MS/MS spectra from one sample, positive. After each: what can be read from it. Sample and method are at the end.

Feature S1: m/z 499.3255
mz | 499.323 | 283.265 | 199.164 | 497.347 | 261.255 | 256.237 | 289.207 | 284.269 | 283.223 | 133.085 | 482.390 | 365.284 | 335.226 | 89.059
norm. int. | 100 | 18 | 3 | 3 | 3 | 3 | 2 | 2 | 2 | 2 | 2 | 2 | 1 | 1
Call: Low-mass fragments fit 89.059 C4H9O2+. Elutes at 449 s.

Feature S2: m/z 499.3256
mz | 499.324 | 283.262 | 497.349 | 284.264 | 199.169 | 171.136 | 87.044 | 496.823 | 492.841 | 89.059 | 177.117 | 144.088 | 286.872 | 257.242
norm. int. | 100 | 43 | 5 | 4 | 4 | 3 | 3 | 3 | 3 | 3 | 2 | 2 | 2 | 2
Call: Low-mass fragments fit 89.059 C4H9O2+, 87.044 C4H7O2+. Elutes at 448 s.

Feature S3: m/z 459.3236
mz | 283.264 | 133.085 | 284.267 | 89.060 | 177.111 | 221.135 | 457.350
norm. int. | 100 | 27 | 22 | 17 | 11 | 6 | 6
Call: Tentative composition C27H43N2O4+. This scan alone may not settle the call. Elutes at 447 s.
Fragment ions: m/z 283.264 C18H35O2+ loss of C9H8N2O2

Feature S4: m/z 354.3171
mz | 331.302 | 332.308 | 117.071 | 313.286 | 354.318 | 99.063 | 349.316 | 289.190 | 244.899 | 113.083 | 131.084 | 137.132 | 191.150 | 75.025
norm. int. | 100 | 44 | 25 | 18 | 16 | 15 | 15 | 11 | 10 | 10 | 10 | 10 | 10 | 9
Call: Low-mass fragments fit 137.132 C10H17+. Elutes at 474 s.

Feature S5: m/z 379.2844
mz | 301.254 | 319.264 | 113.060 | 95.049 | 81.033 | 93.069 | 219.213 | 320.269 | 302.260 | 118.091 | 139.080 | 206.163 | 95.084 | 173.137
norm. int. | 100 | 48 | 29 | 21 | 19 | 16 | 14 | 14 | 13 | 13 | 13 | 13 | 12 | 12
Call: The ion is C23H39O4+. Elutes at 434 s.

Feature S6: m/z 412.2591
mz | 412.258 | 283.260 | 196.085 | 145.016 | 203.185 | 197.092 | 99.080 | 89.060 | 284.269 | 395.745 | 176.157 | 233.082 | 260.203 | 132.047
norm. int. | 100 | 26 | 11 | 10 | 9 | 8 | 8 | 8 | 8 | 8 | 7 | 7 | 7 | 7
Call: Low-mass fragments fit 89.060 C4H9O2+. Possible markers: 89.060 (polyethylene glycol unit). Elutes at 451 s.

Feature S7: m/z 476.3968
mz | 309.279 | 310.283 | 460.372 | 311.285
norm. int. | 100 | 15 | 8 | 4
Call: Tentative composition C26H54NO6+. This scan alone may not settle the call. Much of the strong signal is not assigned to this ion. Elutes at 468 s.

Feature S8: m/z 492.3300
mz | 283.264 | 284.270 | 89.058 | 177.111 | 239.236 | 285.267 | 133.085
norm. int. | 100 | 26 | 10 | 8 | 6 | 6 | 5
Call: Tentative composition C28H46NO6+. This scan alone may not settle the call. Elutes at 446 s.
Fragment ions: m/z 239.236 C16H31O+ | m/z 283.264 C18H35O2+

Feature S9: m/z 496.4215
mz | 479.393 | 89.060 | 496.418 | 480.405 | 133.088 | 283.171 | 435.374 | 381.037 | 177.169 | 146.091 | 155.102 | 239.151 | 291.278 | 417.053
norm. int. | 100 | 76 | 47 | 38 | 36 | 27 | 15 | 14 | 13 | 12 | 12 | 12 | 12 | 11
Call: Tentative composition C26H58NO7+. Elutes at 442 s.

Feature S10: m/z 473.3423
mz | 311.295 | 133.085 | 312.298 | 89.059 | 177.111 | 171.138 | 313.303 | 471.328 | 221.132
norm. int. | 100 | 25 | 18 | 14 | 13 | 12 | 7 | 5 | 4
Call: Low-mass fragments fit 171.138 C10H19O2+, 89.059 C4H9O2+. Elutes at 479 s.

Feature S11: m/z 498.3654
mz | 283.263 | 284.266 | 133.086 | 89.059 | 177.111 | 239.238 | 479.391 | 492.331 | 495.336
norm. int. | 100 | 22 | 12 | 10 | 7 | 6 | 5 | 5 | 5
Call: Tentative composition C32H49O4+. The selected precursor is its M+1 isotope peak. Elutes at 444 s.

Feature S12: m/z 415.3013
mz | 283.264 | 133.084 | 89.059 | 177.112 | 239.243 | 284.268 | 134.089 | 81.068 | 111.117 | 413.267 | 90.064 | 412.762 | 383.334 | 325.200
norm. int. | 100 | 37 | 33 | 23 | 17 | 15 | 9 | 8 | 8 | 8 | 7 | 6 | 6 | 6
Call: Low-mass fragments fit 111.117 C8H15+, 89.059 C4H9O2+. Possible markers: 89.059 (polyethylene glycol unit). Elutes at 449 s.

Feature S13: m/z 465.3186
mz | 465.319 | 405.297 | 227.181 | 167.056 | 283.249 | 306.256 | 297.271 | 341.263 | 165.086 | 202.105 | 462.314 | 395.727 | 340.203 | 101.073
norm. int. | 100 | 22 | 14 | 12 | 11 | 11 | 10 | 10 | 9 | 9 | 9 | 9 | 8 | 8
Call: Tentative composition C25H46NaO6+. This scan alone may not settle the call. Elutes at 466 s.

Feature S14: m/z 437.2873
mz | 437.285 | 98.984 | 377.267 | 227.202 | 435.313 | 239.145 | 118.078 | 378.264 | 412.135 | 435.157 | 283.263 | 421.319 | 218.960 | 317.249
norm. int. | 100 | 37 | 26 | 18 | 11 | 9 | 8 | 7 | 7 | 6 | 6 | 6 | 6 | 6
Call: Neutral losses: C2H4O2 to 377.267. Elutes at 436 s.

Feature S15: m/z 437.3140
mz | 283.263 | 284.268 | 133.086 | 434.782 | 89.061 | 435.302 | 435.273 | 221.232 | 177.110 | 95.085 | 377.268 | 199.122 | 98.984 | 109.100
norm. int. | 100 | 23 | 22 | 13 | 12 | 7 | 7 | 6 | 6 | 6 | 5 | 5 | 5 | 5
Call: Low-mass fragments fit 95.085 C7H11+, 89.061 C4H9O2+. Elutes at 449 s.

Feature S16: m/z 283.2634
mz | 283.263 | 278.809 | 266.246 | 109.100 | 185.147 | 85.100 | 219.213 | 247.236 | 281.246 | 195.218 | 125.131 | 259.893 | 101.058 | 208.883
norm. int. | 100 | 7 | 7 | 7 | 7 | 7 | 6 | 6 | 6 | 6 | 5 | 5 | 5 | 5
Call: C18H35O2+; most likely C18H34O2 as [M+H]+. No structure assigned. Elutes at 447 s.

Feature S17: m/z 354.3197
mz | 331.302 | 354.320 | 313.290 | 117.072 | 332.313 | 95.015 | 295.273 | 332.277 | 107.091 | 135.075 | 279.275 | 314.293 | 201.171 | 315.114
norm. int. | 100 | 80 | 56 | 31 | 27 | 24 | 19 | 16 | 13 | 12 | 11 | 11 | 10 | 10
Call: No annotation. Elutes at 463 s.

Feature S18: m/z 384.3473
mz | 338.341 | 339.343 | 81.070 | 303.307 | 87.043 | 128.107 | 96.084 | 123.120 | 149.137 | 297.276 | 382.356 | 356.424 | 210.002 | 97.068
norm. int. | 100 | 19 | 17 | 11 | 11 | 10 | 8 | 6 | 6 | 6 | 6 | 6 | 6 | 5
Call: C23H46NO3+; most likely C23H45NO3 as [M+H]+. No structure assigned. Elutes at 465 s.
Fragment ions: m/z 81.070 C6H9+ | m/z 128.107 C7H14NO+ | m/z 297.276 C19H37O2+ loss of C4H9NO | m/z 338.341 C22H44NO+ loss of CH2O2

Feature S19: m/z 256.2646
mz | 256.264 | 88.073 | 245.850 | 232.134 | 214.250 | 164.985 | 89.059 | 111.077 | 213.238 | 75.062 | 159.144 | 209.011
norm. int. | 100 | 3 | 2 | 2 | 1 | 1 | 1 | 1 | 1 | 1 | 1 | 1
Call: The ion is C16H34NO+. This scan alone may not settle the call. Elutes at 428 s.

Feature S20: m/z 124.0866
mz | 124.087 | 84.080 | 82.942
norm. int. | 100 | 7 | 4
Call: The ion is C6H10N3+. This scan alone may not settle the call. Elutes at 476 s.

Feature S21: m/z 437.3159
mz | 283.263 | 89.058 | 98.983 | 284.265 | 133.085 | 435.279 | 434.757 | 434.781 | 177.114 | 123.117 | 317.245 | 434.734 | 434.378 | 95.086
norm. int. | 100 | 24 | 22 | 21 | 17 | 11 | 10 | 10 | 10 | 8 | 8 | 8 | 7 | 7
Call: Low-mass fragments fit 123.117 C9H15+, 95.086 C7H11+. Elutes at 449 s.

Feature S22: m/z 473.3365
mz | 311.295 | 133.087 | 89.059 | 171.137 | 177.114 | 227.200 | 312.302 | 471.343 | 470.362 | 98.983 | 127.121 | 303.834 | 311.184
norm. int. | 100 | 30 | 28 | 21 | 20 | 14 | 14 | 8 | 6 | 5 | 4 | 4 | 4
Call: Tentative composition C28H45N2O4+. This scan alone may not settle the call. Elutes at 478 s.
Fragment ions: m/z 171.137 C10H19O2+ | m/z 227.200 C14H27O2+ | m/z 311.295 C20H39O2+ loss of C8H6N2O2

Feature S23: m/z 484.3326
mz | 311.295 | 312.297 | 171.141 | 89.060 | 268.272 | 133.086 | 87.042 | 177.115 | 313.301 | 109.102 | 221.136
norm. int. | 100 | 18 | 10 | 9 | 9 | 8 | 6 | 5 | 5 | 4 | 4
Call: Low-mass fragments fit 89.060 C4H9O2+. Elutes at 479 s.

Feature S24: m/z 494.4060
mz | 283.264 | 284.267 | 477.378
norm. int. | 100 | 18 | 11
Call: The ion is C26H56NO7+. Much of the strong signal is not assigned to this ion. Elutes at 460 s.

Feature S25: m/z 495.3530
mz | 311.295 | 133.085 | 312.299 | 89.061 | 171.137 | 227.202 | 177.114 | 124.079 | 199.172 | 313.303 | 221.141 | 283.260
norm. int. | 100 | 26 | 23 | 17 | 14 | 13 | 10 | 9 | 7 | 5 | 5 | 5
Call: Tentative composition C24H52N2O6P+. This scan alone may not settle the call. Elutes at 477 s.
Fragment ions: m/z 171.137 C10H19O2+ | m/z 311.295 C20H39O2+ loss of C4H13N2O4P

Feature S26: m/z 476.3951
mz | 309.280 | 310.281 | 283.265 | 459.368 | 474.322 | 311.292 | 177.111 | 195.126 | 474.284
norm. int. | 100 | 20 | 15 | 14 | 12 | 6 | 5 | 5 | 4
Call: The ion is C26H54NO6+. Much of the strong signal is not assigned to this ion. Elutes at 466 s.

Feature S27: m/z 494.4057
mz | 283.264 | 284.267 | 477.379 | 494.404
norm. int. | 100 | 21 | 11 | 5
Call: The ion is C26H56NO7+. Much of the strong signal is not assigned to this ion. Elutes at 459 s.

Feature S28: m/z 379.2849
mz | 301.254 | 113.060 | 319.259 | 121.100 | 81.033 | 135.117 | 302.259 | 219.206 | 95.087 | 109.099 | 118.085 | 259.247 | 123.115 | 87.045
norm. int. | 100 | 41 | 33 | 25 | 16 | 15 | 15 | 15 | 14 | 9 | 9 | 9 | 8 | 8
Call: The ion is C23H39O4+. This scan alone may not settle the call. Elutes at 433 s.

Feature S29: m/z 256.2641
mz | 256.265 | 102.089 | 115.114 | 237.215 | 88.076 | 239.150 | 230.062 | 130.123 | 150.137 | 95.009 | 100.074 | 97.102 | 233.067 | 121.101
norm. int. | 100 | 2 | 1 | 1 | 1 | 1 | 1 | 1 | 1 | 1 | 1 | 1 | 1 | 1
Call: C16H34NO+; most likely C16H33NO as [M+H]+. No structure assigned. Elutes at 426 s.

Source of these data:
Source: Homo sapiens
Instrument: maXis
Study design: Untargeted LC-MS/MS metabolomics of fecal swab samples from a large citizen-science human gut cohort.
Material: feces
Extract: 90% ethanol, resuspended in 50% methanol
Data set: AmericanGut3K dataset
Repository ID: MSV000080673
